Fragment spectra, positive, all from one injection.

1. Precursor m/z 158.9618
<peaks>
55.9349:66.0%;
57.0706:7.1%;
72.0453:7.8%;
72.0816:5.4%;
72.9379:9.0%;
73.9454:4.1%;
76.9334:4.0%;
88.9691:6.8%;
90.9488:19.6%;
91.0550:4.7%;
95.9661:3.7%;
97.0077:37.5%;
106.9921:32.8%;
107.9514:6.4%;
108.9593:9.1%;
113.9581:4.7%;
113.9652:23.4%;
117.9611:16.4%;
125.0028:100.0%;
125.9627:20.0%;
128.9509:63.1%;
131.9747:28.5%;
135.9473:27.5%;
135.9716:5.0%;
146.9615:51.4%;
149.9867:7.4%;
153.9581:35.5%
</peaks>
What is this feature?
Likely inorganic or metal-containing ion. (p = 0.80). Eluted at 240 s.

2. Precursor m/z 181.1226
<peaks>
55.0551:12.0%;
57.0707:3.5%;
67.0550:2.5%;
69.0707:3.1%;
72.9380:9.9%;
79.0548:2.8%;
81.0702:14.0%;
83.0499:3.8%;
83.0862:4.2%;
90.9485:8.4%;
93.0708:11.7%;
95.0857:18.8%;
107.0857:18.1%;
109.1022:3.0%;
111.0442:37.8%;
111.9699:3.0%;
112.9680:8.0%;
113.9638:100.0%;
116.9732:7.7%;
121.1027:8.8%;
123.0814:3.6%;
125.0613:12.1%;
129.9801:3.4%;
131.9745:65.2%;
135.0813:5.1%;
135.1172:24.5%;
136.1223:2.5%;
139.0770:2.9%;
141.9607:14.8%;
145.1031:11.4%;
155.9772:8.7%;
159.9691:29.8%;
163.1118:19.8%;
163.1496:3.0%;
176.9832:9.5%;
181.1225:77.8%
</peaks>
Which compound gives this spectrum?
Composition C11H17O2+; not identified further. This scan alone may not settle the call. Eluted at 245 s.

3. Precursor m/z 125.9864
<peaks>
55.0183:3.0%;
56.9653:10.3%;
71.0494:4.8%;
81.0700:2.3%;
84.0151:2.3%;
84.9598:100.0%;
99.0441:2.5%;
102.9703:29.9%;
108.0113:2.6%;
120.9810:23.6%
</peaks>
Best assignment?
Likely calcium adduct ion: CaC3H4NO2+. (p = 0.65). Eluted at 245 s.

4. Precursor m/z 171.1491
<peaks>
55.0551:8.0% "C4H7+";
69.0705:2.1%;
72.0447:75.2% "C3H6NO+ (loss of C6H13N)";
83.0857:18.7% "C6H11+ (loss of C3H8N2O)";
88.9534:5.1%;
89.0710:99.4% "C3H9N2O+ (loss of C6H10)";
90.9041:3.0%;
99.0043:7.4%;
109.1021:2.2%;
122.0194:40.8%;
125.9620:2.4%;
130.9678:2.8%;
132.0053:7.2%;
148.9773:9.3%;
149.9424:7.8%;
150.0143:59.0%;
171.1492:100.0% "precursor"
</peaks>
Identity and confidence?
[M+H]+ of C9H18N2O; best candidate, uncertain: 3-Cyclohexyl-1,1-dimethylurea, CN(C)C(=O)NC1CCCCC1. (p = 0.62). Eluted at 248 s.
Structure candidates for C9H18N2O [M+H]+, most likely first: 3-Cyclohexyl-1,1-dimethylurea, CN(C)C(=O)NC1CCCCC1, p=62%; something else, p=38%

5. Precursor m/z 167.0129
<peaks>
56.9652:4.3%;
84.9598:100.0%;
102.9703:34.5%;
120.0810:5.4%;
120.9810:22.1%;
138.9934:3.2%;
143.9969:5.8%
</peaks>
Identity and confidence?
Likely inorganic or metal-containing ion. (p = 0.80). Eluted at 251 s.

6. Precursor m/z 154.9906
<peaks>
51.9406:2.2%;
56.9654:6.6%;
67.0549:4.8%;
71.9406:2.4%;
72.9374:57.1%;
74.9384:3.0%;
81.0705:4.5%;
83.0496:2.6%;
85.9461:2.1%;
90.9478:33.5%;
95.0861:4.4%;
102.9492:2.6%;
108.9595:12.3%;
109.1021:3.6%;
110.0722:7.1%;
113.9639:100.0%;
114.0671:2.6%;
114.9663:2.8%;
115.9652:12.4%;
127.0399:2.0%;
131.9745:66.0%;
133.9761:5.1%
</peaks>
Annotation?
Likely inorganic or metal-containing ion. (p = 0.80). Eluted at 251 s.

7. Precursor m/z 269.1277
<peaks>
181.0909:4.1%;
196.1153:4.0%;
211.0900:5.5%;
224.1092:3.4%;
225.1064:8.0%;
226.1098:24.3% "C14H14N2O+•";
227.1156:3.3%;
239.0812:22.9% "C14H11N2O2+ (loss of C2H6)";
240.0866:3.2%;
241.0986:3.8%;
241.1331:12.1% "C15H17N2O+ (loss of CO)";
242.1396:2.2%;
250.1814:4.3%;
253.1013:5.2%;
254.1047:98.1% "C15H14N2O2+•";
255.1080:20.7%;
269.1280:100.0% "precursor"
</peaks>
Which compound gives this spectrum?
C16H17N2O2+; most likely C16H16N2O2 as [M+H]+. No structure assigned. This scan alone may not settle the call. (p = 0.77). Eluted at 254 s.

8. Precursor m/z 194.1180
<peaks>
58.0656:19.3% "C3H8N+";
89.0602:1.9%;
93.0704:2.4%;
95.0862:1.4%;
107.0499:2.6%;
109.9599:6.3%;
113.9638:12.0%;
118.9441:1.8%;
119.9520:2.3%;
131.9761:7.8%;
135.0442:67.0% "C8H7O2+ (loss of C3H9N)";
136.0497:6.0%;
149.9635:5.3%;
162.0568:1.9%;
167.9742:1.9%;
170.9747:1.8%;
171.9619:1.7%;
172.9537:2.3%;
172.9791:3.0%;
194.1178:100.0% "precursor"
</peaks>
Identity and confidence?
C11H16NO2+; most likely C11H15NO2 as [M+H]+. No structure assigned. This scan alone may not settle the call. (p = 0.86). Eluted at 261 s.
Structure candidates for C11H15NO2 [M+H]+, most likely first: Butyl 4-aminobenzoate, CCCCOC(=O)c1ccc(N)cc1, p=25%; CNC(C)Cc1cccc(C(=O)O)c1 (in silico), p=3%; 1,3-Benzodioxolylbutanamine, CCC(N)Cc1ccc2c(c1)OCO2, p=3%; something else, p=69%

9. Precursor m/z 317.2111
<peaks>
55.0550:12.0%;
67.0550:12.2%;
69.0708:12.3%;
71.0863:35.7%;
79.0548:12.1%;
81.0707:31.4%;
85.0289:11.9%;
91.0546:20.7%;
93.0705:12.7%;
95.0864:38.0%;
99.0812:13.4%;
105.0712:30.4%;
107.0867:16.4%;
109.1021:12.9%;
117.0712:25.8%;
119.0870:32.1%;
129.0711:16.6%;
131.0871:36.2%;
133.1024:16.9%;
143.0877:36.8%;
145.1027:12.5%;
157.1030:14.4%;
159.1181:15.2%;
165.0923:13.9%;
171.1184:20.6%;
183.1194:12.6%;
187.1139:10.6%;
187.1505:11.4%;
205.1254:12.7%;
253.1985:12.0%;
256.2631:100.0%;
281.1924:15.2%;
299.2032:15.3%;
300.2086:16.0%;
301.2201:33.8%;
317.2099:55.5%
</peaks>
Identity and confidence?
Composition C20H29O3+; not identified further. This scan alone may not settle the call. Eluted at 262 s.

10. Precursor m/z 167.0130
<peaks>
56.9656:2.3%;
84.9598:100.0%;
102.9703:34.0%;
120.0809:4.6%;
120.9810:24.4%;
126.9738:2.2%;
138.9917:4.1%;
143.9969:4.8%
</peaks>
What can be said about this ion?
Likely inorganic or metal-containing ion. (p = 0.80). Eluted at 263 s.

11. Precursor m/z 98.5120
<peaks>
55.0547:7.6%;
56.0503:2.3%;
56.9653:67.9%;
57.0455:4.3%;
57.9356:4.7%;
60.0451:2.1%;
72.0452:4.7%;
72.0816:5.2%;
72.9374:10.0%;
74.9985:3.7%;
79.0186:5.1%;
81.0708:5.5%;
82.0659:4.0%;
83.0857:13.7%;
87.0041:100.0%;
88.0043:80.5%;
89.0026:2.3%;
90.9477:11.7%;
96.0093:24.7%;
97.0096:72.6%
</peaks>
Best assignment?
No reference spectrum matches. No confident formula. Eluted at 275 s.

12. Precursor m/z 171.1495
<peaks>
55.0550:6.2% "C4H7+";
72.0447:63.2% "C3H6NO+ (loss of C6H13N)";
83.0857:19.2% "C6H11+ (loss of C3H8N2O)";
89.0710:96.5% "C3H9N2O+ (loss of C6H10)";
90.0748:2.3%;
99.0040:4.6%;
122.0194:30.6%;
130.9679:2.7%;
132.0053:6.5%;
148.9787:8.6%;
149.9426:8.8%;
150.0142:56.8%;
171.1493:100.0% "precursor"
</peaks>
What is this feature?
[M+H]+ of C9H18N2O; best candidate, uncertain: 3-Cyclohexyl-1,1-dimethylurea, CN(C)C(=O)NC1CCCCC1. (p = 0.62). Eluted at 276 s.
Structure candidates for C9H18N2O [M+H]+, most likely first: 3-Cyclohexyl-1,1-dimethylurea, CN(C)C(=O)NC1CCCCC1, p=62%; something else, p=38%

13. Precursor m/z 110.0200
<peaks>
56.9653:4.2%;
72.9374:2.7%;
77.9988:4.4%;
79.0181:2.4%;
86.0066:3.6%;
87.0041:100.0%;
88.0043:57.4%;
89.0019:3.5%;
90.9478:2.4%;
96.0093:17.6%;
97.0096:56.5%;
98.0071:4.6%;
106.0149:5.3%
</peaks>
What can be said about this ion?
Likely magnesium adduct ion: MgC2H4N3O+. This scan alone may not settle the call. (p = 0.89). Eluted at 276 s.

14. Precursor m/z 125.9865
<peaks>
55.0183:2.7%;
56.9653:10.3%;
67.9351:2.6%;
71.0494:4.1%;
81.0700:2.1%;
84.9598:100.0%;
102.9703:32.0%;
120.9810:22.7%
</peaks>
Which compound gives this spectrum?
Likely calcium adduct ion: CaC3H4NO2+. (p = 0.65). Eluted at 281 s.

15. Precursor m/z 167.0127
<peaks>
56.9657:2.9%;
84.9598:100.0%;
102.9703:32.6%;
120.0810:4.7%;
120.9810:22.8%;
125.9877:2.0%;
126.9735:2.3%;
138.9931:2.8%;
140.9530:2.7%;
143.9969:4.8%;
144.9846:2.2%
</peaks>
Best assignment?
Likely inorganic or metal-containing ion. (p = 0.80). Eluted at 283 s.

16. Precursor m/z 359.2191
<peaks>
67.0547:2.3% "C5H7+";
71.0503:2.0%;
79.0549:3.6% "C6H7+";
81.0707:4.2% "C6H9+";
85.0285:17.7% "C4H5O2+";
93.0708:4.2% "C7H9+";
95.0867:2.0%;
109.0656:2.6% "C7H9O+";
112.9481:2.0%;
119.0862:2.9% "C9H11+";
129.0708:2.8% "C10H9+";
131.0870:4.3%;
157.1026:2.2%;
341.2082:18.8% "C20H30NaO3+ (loss of H2O)";
342.2143:3.4%;
359.2193:100.0% "precursor"
</peaks>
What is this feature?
C20H32NaO4+; most likely C20H32O4 as [M+Na]+. No structure assigned. This scan alone may not settle the call. (p = 0.80). Eluted at 286 s.
Structure candidates for C20H32O4 [M+Na]+, most likely first: PGB1, CCCCCC(O)C=CC1=C(CCCCCCC(=O)O)C(=O)CC1, p=18%; 11-deoxy Prostaglandin E2, CCCCCC(O)C=CC1CCC(=O)C1CC=CCCCC(=O)O, p=7%; something else, p=75%

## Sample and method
Organism or sample type: Mus musculus
MS platform: Q-Exactive
Preparation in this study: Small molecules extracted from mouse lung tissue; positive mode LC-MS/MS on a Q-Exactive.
Sample: treatment: intermittent hypoxia/hypercapnia (IHH); setting: In chamber; time: 4 weeks; medium: high-fat diet; genotype: LDLR knockout; latitude and longitude as deposited: 32.84 N, 117.26 W; method: positive mode LC-MS/MS, Q-Exactive; material: lung tissue
Dataset: Mouse Lung Tissue Extract
